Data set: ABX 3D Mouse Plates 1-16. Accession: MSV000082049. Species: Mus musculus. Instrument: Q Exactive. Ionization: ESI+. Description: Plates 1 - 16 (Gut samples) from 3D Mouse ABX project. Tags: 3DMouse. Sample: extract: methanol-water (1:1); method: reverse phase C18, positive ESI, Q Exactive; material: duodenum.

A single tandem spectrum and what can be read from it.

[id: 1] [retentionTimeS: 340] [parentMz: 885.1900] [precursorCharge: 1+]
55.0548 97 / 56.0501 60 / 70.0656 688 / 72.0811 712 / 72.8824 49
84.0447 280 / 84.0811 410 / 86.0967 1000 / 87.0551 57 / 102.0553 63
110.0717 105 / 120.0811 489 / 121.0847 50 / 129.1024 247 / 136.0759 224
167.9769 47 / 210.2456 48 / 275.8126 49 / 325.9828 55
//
By mass alone: 136.0759 C8H10NO+, 120.0811 C8H10N+, 110.0717 C5H8N3+, 102.0553 C4H8NO2+, 87.0551 C3H7N2O+, 86.0967 C5H12N+, 84.0811 C5H10N+, 84.0447 C4H6NO+, 72.0811 C4H10N+, 70.0656 C4H8N+, 56.0501 C3H6N+, 55.0548 C4H7+. Commonly read as 136.0759 (tyrosine immonium), 120.0811 (phenylalanine immonium), 86.0967 (leucine or isoleucine immonium), though other structures fit. Formula: undetermined. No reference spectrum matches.
